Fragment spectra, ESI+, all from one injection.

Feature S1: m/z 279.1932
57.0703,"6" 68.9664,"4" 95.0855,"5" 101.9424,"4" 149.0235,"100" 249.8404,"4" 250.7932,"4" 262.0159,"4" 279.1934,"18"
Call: Small ions: 95.0855 C7H11+, 57.0703 C4H9+. Retention time: 1452 s.

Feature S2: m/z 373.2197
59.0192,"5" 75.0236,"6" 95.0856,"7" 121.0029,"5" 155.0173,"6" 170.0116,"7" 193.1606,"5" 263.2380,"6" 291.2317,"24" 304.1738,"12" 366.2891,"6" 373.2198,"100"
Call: Reads as siloxane background ion. This scan alone may not settle the call. Confidence 0.93. Retention time: 1460 s.

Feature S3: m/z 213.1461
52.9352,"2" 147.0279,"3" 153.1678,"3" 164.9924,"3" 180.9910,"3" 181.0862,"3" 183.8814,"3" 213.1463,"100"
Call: The ion is C10H22NaO3+. This ion alone may not settle the call. Retention time: 1461 s.

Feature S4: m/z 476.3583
83.0856,"4" [C6H11+] 95.0857,"4" 97.1012,"4" 109.1014,"3" 117.0546,"4" 159.0653,"99" [C7H11O4+] 170.0153,"3" 265.2523,"11" [C18H33O+] 304.1700,"6" 381.3001,"100" [C23H41O4+ (loss of C2H9NO3)] 441.3209,"3"
Call: Best ion formula, uncertain: C25H50NO7+. Retention time: 1463 s.

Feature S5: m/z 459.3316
57.0338,"4" [C3H5O+] 62.9158,"2" 64.9003,"2" 69.0699,"4" 81.0700,"3" 83.0856,"6" [C6H11+] 95.0857,"5" [C7H11+] 97.1012,"5" [C7H13+] 109.1015,"5" [C8H13+] 117.0547,"7" [C5H9O3+] 135.1169,"5" [C10H15+] 159.0654,"100" [C7H11O4+] 216.2420,"10" 241.2305,"3" 265.2534,"7" [C18H33O+] 270.8362,"3" 290.6860,"4" 304.1588,"5" 304.1777,"6" 381.3003,"93" [C23H41O4+ (loss of C2H6O3)]
Call: Best ion formula, uncertain: C25H47O7+. Retention time: 1464 s.

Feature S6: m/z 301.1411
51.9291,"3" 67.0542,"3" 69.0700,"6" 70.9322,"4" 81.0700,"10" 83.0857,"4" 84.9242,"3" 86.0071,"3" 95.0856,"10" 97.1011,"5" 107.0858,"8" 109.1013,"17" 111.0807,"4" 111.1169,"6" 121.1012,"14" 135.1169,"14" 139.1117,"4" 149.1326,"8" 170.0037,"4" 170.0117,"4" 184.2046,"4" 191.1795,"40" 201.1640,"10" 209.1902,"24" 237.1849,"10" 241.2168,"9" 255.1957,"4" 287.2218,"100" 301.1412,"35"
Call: Best ion formula, uncertain: C16H22NaO4+. This ion alone may not settle the call. Some main peaks are unassigned, so the spectrum may be mixed. Retention time: 1465 s.

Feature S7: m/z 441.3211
53.9329,"3" 57.0339,"6" [C3H5O+] 69.0700,"7" [C5H9+] 72.0313,"3" 78.0490,"4" 81.0699,"7" [C6H9+] 83.0856,"9" [C6H11+] 85.1015,"3" 94.0723,"3" 95.0856,"12" [C7H11+] 97.1014,"4" 109.1013,"6" [C8H13+] 117.0548,"4" [C5H9O3+] 121.1014,"6" [C9H13+] 135.1169,"8" [C10H15+] 149.1327,"5" [C11H17+] 159.0653,"100" [C7H11O4+] 218.0592,"7" 218.0713,"7" 247.2424,"6" [C18H31+] 265.2528,"18" [C18H33O+] 267.9835,"4" 275.2980,"4" 304.1757,"5" 381.3002,"46" [C23H41O4+ (loss of C2H4O2)] 397.7547,"4"
Call: Likely formula C25H44O6 ([M+H]+, ion C25H45O6+). Confidence 0.93. Retention time: 1465 s.

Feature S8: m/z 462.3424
89.0284,"5" 95.0854,"6" [C7H11+] 117.0549,"26" [C5H9O3+] 140.1565,"6" 215.0715,"38" 216.1008,"6" 219.7697,"5" 304.1638,"15" 337.7354,"6" 339.2892,"16" [C21H39O3+] 381.3000,"100" [C23H41O4+ (loss of CH7NO3)]
Call: Likely formula C24H44O7 ([M+NH4]+, ion C24H48NO7+). Confidence 0.81. Retention time: 1470 s.

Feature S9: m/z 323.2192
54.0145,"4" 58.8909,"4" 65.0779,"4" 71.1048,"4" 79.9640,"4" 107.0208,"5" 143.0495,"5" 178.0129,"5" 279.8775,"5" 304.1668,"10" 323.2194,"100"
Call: The ion is C17H32NaO4+. This ion alone may not settle the call. Retention time: 1472 s.

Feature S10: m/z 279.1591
57.0702,"5" [C4H9+] 88.8753,"5" 149.0233,"100" [C8H5O3+] 223.9562,"5" 271.3104,"6" 279.1577,"9" [precursor]
Call: Likely formula C16H22O4 ([M+H]+, ion C16H23O4+). Confidence 0.83. Retention time: 1473 s.
Chance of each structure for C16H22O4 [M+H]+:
- Dibutyl phthalate, CCCCOC(=O)c1ccccc1C(=O)OCCCC 26%
- Diisobutyl phthalate, CC(C)COC(=O)c1ccccc1C(=O)OCC(C)C 19%
- MEHP, CCCCC(CC)COC(=O)c1ccccc1C(=O)O 5%
- Octyl hydrogen phthalate, CCCCCCCCOC(=O)c1ccccc1C(=O)O 4%
- something else 46%

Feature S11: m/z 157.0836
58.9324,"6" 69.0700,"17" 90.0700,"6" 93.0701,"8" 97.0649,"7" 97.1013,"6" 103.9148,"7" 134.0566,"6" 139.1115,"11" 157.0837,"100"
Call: Best ion formula, uncertain: C6H14NaO3+. The call may need more than this one scan. Retention time: 1475 s.

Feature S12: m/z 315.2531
50.9518,"15" 67.0543,"21" [C5H7+] 71.0269,"16" 81.0700,"29" [C6H9+] 95.0856,"38" [C7H11+] 105.9527,"17" 109.1012,"37" [C8H13+] 123.1170,"30" [C9H15+] 132.8672,"17" 149.1324,"27" [C11H17+] 173.1495,"17" 189.9050,"23" 215.0909,"18" 215.1799,"63" [C16H23+] 216.0759,"19" 233.1902,"62" [C16H25O+ (loss of C2H10O3)] 251.2011,"38" [C16H27O2+ (loss of C2H8O2)] 257.0682,"19" 265.2163,"100" [C17H29O2+ (loss of CH6O2)] 304.1795,"28"
Call: Likely formula C18H34O4 ([M+H]+, ion C18H35O4+). Confidence 0.90. Retention time: 1480 s.

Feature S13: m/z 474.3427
54.9887,"4" 69.0700,"6" [C5H9+] 81.0698,"4" 83.0856,"7" [C6H11+] 97.1013,"6" [C7H13+] 102.8507,"4" 108.0810,"4" 111.1168,"6" [C8H15+] 113.0961,"8" [C7H13O+] 155.0188,"4" 155.0278,"3" 159.0653,"80" [C7H11O4+] 169.8899,"4" 216.7938,"10" 253.2527,"6" [C17H33O+] 263.2369,"7" [C18H31O+] 284.1433,"4" 299.2585,"25" [C18H35O3+] 304.1662,"9" 397.2949,"100" [C23H41O5+ (loss of C2H7NO2)]
Call: Best ion formula, uncertain: C25H48NO7+. Retention time: 1482 s.

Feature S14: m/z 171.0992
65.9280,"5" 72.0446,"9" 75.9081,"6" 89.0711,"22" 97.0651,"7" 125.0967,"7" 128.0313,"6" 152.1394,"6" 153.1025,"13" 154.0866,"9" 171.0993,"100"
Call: Small ions: 97.0651 C6H9O+. Retention time: 1490 s.

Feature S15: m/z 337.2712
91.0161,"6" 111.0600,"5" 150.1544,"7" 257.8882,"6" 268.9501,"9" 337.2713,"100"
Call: The ion is C19H38NaO3+. This ion alone may not settle the call. Retention time: 1496 s.

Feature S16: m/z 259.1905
65.9585,"27" 90.9203,"28" 93.8961,"33" 129.0544,"41" [C6H9O3+] 137.8391,"32" 148.9965,"34" 149.1325,"82" [C11H17+] 163.1480,"57" [C12H19+ (loss of C2H8O4)] 167.1435,"37" [C11H19O+ (loss of C3H8O3)] 181.1591,"38" [C12H21O+ (loss of C2H6O3)] 217.0942,"100" 245.1744,"99" [C13H25O4+ (loss of CH2)] 259.1905,"67" [precursor]
Call: Best ion formula, uncertain: C14H27O4+. This scan alone may not settle the call. Confidence 0.79. Retention time: 1499 s.

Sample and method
Listed for the study as a whole: Synechococcus, environmental samples
MS platform: Q Exactive HF
Preparation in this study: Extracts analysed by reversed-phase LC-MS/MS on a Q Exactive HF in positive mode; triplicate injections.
Study design: Interlaboratory comparison of LC-MS/MS analysis of marine dissolved organic matter (DOM) and an algae extract. Samples include an algae extract, a marine DOM sample, and mixtures of the two at different ratios, with QC mix and water blanks.
Sample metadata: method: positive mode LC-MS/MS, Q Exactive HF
Data set: DOM Interlab-LCMS 2021 - Lab24
Accession: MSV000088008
